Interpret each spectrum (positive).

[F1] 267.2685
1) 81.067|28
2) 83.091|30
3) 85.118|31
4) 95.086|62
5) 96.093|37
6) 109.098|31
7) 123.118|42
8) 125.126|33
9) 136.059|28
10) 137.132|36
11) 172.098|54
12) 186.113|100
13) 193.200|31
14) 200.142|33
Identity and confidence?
Best ion formula, uncertain: C18H35O+. Some main peaks are unassigned, so the spectrum may be mixed. Elutes at 507 s.

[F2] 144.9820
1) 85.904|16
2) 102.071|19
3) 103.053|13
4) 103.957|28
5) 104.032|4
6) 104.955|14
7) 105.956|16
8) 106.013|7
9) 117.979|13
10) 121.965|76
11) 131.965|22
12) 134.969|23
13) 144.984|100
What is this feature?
Probably not a sample metabolite as such: iron adduct ion, FeC3H7NO2+. (p = 0.95). Elutes at 505 s.

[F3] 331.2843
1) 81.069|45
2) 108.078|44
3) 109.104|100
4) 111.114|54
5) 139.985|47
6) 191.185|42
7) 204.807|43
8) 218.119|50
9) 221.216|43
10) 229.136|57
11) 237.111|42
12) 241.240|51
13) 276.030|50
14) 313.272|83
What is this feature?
Best ion formula, uncertain: C19H39O4+. Some main peaks are unassigned, so the spectrum may be mixed. Elutes at 443 s.

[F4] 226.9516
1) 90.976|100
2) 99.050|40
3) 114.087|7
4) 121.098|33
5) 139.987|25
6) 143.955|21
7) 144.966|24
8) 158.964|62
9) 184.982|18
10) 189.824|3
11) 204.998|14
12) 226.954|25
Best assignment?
Reads as inorganic or metal-containing ion. This scan alone may not settle the call. (p = 0.74). Elutes at 557 s.

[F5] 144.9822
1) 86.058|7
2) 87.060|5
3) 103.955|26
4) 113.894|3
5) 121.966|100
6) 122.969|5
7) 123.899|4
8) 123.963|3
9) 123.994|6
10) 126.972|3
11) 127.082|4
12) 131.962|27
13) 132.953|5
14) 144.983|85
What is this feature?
Probably not a sample metabolite as such: iron adduct ion, FeC3H7NO2+. (p = 0.95). Elutes at 543 s.

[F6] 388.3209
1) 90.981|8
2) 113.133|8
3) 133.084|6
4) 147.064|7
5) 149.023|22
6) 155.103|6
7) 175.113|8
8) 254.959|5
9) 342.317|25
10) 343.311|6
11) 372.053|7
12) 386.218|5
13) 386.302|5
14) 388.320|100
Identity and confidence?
Mass differences fit CH2O2 to 342.317. Fragments with one fitting formula: 113.133 C8H17+. Elutes at 518 s.

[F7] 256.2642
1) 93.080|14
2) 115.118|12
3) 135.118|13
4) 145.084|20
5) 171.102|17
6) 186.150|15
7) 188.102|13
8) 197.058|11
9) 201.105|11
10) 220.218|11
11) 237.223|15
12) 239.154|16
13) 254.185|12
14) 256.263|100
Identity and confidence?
Best ion formula, uncertain: C16H34NO+. Elutes at 439 s.

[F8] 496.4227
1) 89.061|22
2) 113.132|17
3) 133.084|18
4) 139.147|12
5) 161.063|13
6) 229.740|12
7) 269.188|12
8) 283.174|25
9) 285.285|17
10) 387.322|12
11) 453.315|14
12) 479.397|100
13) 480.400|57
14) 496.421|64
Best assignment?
Best ion formula, uncertain: C26H58NO7+. Elutes at 453 s.

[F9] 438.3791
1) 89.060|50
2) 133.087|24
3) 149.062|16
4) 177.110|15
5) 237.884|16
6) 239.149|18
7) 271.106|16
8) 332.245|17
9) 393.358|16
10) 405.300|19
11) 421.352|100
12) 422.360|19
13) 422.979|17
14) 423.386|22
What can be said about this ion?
The ion is C23H52NO6+. This scan alone may not settle the call. Elutes at 432 s.

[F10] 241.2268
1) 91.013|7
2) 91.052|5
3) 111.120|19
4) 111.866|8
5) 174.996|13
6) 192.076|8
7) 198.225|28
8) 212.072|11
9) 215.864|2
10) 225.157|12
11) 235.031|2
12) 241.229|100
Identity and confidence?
Best ion formula, uncertain: C14H29N2O+. This scan alone may not settle the call. Elutes at 570 s.

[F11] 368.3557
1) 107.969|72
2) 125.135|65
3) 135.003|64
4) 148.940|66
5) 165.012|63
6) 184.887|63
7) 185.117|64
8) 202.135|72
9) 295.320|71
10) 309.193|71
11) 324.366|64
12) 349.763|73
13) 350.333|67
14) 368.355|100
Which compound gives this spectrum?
Best ion formula, uncertain: C23H46NO2+. This scan alone may not settle the call. Some main peaks are unassigned, so the spectrum may be mixed. Elutes at 570 s.

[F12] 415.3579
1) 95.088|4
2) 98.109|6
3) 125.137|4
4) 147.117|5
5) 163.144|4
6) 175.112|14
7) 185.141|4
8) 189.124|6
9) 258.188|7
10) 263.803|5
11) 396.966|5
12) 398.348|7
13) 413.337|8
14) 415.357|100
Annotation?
Best ion formula, uncertain: C28H47O2+. Elutes at 512 s.

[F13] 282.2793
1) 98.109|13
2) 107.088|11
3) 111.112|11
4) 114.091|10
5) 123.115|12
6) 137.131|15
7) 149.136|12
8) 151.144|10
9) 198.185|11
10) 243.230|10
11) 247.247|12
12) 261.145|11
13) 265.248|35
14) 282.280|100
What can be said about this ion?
The ion is C18H36NO+. Elutes at 444 s.

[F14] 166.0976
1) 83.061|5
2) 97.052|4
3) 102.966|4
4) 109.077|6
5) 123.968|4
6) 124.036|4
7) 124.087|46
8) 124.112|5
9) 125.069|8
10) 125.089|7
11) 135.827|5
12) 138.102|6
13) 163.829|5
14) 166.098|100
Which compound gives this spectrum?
C8H12N3O+; most likely C8H11N3O as [M+H]+. No structure assigned. This scan alone may not settle the call. (p = 0.79). Elutes at 571 s.
Peak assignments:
- 83.061: C4H7N2+ (C4H5NO lost)
- 109.077: C6H9N2+ (C2H3NO lost)
- 124.087: C6H10N3+ (C2H2O lost)
- 138.102: C7H12N3+ (CO lost)
- 166.098: precursor
Structure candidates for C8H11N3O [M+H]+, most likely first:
- N-(2,5-dimethylpyrimidin-4-yl)acetamide, CC(=O)Nc1nc(C)ncc1C (in silico), p=7%
- CC(=O)Nc1cnc(C)nc1C (in silico), p=3%
- CC(=O)Nc1nc(C)cnc1C (in silico), p=3%
- other, p=87%

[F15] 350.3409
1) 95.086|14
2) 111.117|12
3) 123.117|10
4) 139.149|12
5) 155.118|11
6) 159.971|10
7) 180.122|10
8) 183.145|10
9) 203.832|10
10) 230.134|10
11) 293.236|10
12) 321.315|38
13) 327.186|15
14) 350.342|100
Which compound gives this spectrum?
Fragments with one fitting formula: 139.149 C10H19+, 111.117 C8H15+, 95.086 C7H11+. Elutes at 463 s.

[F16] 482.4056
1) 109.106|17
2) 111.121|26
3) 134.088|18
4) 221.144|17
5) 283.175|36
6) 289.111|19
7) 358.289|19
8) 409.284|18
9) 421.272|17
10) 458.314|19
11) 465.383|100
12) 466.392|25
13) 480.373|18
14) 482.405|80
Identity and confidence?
The ion is C25H56NO7+. This scan alone may not settle the call. Some main peaks are unassigned, so the spectrum may be mixed. Elutes at 430 s.

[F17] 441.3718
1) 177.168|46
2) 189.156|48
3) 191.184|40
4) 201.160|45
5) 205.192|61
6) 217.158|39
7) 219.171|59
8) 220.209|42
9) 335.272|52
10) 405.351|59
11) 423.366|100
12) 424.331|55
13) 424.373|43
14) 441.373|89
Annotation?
Best ion formula, uncertain: C30H49O2+. Some main peaks are unassigned, so the spectrum may be mixed. Elutes at 465 s.

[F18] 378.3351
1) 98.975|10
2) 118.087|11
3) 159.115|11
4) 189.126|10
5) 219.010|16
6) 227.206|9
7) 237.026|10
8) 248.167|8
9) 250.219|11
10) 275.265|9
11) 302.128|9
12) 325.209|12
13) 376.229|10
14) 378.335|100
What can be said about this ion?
The ion is C22H45NNaO2+. Another ion of the same compound would help confirm this. Elutes at 437 s.

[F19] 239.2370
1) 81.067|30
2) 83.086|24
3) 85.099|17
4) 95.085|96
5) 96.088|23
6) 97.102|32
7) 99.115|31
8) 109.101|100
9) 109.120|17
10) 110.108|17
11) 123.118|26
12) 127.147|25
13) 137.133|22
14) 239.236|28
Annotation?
The ion is C16H31O+. Elutes at 468 s.

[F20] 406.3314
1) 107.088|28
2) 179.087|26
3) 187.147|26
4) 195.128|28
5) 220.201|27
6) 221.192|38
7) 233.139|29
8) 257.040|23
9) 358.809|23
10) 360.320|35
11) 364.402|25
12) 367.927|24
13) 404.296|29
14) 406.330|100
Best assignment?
Best ion formula, uncertain: C25H44NO3+. This scan alone may not settle the call. Some main peaks are unassigned, so the spectrum may be mixed. Elutes at 523 s.

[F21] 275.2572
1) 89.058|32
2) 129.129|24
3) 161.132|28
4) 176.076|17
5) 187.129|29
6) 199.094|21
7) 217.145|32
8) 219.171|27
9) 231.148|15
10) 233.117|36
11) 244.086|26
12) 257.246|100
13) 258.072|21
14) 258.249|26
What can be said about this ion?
Mass differences fit H2O to 257.246. Elutes at 471 s.

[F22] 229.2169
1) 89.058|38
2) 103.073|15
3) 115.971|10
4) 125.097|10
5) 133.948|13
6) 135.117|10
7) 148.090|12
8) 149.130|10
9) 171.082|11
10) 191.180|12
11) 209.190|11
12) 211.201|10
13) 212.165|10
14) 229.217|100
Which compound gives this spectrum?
Best ion formula, uncertain: C14H29O2+. Elutes at 430 s.

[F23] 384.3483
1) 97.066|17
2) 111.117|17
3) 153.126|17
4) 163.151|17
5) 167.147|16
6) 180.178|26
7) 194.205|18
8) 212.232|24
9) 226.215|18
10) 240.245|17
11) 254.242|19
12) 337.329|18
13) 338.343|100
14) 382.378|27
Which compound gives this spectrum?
Best ion formula, uncertain: C23H46NO3+. Some main peaks are unassigned, so the spectrum may be mixed. Elutes at 524 s.

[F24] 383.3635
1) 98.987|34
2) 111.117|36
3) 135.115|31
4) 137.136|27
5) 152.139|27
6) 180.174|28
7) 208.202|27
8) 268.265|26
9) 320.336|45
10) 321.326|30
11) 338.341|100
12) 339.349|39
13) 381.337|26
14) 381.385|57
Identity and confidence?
Mass differences fit CH3NO to 338.341. Fragments with one fitting formula: 111.117 C8H15+. Elutes at 521 s.

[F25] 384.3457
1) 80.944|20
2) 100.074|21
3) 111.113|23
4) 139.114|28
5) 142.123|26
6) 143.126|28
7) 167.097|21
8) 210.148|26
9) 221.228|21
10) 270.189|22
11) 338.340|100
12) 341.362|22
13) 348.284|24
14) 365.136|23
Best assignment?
Best ion formula, uncertain: C23H46NO3+. This scan alone may not settle the call. Some main peaks are unassigned, so the spectrum may be mixed. Elutes at 549 s.

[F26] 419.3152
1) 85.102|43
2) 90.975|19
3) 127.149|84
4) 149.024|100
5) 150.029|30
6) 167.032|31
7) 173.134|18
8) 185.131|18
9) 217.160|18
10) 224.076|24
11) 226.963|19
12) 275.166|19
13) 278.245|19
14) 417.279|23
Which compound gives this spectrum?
Best ion formula, uncertain: C26H43O4+. Some main peaks are unassigned, so the spectrum may be mixed. Elutes at 539 s.

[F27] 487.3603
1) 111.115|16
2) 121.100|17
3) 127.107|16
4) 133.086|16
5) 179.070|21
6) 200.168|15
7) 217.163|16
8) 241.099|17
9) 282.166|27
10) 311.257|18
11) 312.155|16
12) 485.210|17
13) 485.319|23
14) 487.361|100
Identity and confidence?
Best ion formula, uncertain: C25H52NaO7+. Another ion of the same compound would help confirm this. Some main peaks are unassigned, so the spectrum may be mixed. Elutes at 426 s.

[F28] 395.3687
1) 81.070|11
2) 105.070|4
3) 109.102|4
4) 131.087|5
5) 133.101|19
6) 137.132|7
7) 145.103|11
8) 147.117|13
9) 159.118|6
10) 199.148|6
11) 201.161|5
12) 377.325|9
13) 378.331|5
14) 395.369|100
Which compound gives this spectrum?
Best ion formula, uncertain: C29H47+. This scan alone may not settle the call. (p = 0.69). Elutes at 433 s.
Peak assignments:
- 81.070: C6H9+
- 105.070: C8H9+
- 109.102: C8H13+
- 131.087: C10H11+
- 133.101: C10H13+
- 137.132: C10H17+
- 145.103: C11H13+
- 147.117: C11H15+
- 159.118: C12H15+
- 199.148: C15H19+ (C14H28 lost)
- 395.369: precursor

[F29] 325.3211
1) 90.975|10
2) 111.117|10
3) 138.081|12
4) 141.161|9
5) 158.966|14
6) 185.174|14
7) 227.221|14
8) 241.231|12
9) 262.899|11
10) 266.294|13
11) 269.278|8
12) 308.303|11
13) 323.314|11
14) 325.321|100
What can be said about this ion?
Fragments with one fitting formula: 111.117 C8H15+. Elutes at 564 s.

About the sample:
Sample origin: Homo sapiens
Instrument: maXis
Preparation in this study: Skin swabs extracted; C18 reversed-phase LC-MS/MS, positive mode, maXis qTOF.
Study design: Skin swabs from Hadza people and from chimpanzees, plus environmental items such as repellents, were profiled by untargeted LC-MS/MS. The design compares skin of different body sites and species against control blanks.
Method: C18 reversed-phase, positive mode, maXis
Material: skin swab
Title: Skin of the Hadza - C18-LC-MS/MS Positive Polarity
MassIVE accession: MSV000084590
